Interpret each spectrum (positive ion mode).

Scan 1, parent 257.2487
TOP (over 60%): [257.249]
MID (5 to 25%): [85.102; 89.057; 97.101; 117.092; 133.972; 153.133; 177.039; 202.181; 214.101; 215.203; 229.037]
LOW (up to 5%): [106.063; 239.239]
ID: Likely formula C16H32O2 ([M+H]+, ion C16H33O2+). Observed at 10.7 min.

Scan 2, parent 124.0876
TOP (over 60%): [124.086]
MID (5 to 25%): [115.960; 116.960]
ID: Best ion formula, uncertain: C6H10N3+. A better scan would help confirm this. Observed at 11.2 min.

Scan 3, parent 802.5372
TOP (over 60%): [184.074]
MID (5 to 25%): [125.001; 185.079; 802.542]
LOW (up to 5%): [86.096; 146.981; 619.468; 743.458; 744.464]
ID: Best ion formula, uncertain: C44H78NNaO8P+. Likely class: Glycerophospholipids. A better scan would help confirm this. Observed at 10.8 min.
Annotated peaks: 743.458 C41H69NaO8P+ loss of C3H9N; 802.542 C44H78NNaO8P+ (precursor)

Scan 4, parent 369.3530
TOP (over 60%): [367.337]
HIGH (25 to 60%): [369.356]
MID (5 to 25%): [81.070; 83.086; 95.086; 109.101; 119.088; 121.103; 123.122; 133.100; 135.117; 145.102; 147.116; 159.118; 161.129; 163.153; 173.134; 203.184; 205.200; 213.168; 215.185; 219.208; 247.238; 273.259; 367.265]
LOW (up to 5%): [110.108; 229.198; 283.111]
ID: Ion formula C27H45+; adduct and structure open. Observed at 11.0 min.

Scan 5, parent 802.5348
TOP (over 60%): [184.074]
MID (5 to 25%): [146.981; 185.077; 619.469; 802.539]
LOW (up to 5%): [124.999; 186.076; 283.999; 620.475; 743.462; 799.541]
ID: Best ion formula, uncertain: C44H78NNaO8P+. Likely class: Glycerophospholipids. Observed at 10.9 min.
Annotated peaks: 146.981 C2H5NaO4P+; 743.462 C41H69NaO8P+ loss of C3H9N; 802.539 C44H78NNaO8P+ (precursor)

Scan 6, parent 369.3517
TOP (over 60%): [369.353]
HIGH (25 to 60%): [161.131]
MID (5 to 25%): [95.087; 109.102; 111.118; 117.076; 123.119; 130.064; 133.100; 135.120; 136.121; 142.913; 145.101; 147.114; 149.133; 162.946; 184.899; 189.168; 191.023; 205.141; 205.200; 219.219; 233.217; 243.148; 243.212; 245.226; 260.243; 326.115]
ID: Best ion formula, uncertain: C27H45+. Observed at 10.7 min.

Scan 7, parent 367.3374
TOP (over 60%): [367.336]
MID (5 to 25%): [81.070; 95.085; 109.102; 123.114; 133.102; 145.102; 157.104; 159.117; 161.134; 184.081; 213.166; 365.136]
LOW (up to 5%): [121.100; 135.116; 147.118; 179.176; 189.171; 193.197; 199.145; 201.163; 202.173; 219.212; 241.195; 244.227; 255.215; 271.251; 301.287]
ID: Best ion formula, uncertain: C27H43+. Observed at 11.1 min.
Annotated peaks: 81.070 C6H9+; 95.085 C7H11+; 109.102 C8H13+; 133.102 C10H13+; 135.116 C10H15+; 145.102 C11H13+; 147.118 C11H15+; 159.117 C12H15+; 161.134 C12H17+; 201.163 C15H21+ loss of C12H22; 219.212 C16H27+ loss of C11H16; 241.195 C18H25+ loss of C9H18; 301.287 C22H37+ loss of C5H6; 367.336 C27H43+ (precursor)

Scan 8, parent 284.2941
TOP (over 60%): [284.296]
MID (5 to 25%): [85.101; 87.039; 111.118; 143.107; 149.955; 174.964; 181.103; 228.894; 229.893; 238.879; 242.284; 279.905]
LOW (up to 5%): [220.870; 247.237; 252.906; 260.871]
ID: Best ion formula, uncertain: C18H38NO+. Observed at 10.9 min.

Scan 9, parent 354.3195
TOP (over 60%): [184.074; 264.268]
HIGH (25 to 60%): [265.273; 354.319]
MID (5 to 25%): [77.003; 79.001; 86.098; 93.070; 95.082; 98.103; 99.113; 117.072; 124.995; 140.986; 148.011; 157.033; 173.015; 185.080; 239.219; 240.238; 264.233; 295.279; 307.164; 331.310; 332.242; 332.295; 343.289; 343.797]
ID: Fragments with one fitting formula: 93.070 C7H9+, 86.098 C5H12N+. Observed at 10.9 min.

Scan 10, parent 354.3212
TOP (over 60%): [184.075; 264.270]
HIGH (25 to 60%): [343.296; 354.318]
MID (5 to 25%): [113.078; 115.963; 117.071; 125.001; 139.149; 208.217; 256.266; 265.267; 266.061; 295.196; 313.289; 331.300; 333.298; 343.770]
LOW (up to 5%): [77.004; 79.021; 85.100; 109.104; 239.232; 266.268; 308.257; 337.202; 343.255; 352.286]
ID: Fragments with one fitting formula: 139.149 C10H19+, 117.071 C9H9+. Observed at 10.9 min.

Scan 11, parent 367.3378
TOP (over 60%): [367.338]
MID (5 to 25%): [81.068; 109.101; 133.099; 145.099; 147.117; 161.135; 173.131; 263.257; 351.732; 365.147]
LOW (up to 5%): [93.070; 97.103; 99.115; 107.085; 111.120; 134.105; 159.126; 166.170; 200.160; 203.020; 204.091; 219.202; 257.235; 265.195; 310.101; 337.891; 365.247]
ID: Best ion formula, uncertain: C27H43+. A better scan would help confirm this. Observed at 11.2 min.

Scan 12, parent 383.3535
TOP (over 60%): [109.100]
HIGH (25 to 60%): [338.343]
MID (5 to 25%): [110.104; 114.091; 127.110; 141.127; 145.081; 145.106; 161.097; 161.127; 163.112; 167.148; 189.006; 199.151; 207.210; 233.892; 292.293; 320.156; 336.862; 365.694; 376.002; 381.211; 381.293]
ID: Best ion formula, uncertain: C24H47O3+. Observed at 11.0 min.

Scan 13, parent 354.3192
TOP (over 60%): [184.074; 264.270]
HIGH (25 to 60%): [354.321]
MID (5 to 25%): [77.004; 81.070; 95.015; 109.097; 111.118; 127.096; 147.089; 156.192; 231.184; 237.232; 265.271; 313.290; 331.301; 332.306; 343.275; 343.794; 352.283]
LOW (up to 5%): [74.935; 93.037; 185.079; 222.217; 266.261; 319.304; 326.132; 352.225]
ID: Fragments with one fitting formula: 111.118 C8H15+, 81.070 C6H9+. Observed at 11.0 min.

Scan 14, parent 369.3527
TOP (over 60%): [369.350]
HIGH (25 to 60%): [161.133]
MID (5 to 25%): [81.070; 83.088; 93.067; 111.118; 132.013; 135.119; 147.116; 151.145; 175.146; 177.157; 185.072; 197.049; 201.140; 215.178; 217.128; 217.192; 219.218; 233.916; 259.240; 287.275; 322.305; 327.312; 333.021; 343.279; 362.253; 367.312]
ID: Ion formula C27H45+; adduct and structure open. Observed at 10.7 min.

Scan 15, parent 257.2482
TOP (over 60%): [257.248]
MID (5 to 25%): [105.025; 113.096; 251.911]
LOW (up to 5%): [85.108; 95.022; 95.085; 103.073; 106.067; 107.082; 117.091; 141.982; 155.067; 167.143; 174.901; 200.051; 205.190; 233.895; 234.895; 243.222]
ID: Ion formula C16H33O2+; adduct and structure open. A better scan would help confirm this. Observed at 10.6 min.

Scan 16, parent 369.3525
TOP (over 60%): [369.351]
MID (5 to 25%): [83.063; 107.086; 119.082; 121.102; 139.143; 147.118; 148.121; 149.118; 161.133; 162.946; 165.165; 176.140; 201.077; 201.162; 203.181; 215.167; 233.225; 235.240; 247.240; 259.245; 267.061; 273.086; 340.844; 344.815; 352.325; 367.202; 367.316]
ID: Ion formula C27H45+; adduct and structure open. A better scan would help confirm this. Observed at 10.7 min.

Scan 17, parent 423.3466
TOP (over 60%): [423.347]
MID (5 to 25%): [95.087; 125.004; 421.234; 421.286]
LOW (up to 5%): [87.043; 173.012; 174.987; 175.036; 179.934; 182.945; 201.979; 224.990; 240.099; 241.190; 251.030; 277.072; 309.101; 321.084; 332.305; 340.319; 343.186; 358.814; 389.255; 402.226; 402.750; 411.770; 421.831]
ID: Best ion formula, uncertain: C24H48NaO4+. This ion alone may not settle the call. Observed at 11.0 min.

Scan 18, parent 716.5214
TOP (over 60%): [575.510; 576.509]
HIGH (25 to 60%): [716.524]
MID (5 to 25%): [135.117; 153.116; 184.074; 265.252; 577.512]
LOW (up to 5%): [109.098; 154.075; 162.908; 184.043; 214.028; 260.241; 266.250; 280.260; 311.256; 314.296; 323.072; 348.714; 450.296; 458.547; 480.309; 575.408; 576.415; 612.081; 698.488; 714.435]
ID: Ion formula C39H75NO8P+; adduct and structure open. Observed at 11.0 min.

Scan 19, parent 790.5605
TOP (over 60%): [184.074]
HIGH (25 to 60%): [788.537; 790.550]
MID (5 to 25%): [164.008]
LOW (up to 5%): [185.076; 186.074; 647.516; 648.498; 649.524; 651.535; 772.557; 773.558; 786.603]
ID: Probably PC 34:2;O2, C42H80NO10P, as [M+H]+. Observed at 11.1 min.
Annotated peaks: 184.074 C5H15NO4P+

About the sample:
Organism or sample type: Mus musculus
MS platform: Bruker impact HD (Q-TOF)
Study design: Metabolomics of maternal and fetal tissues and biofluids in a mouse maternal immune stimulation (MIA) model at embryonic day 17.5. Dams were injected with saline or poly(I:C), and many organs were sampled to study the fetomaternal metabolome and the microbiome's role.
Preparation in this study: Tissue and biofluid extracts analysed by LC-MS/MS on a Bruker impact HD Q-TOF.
Treatment: saline (vehicle control)
Material: fetal liver
Time: embryonic day 17.5
Title: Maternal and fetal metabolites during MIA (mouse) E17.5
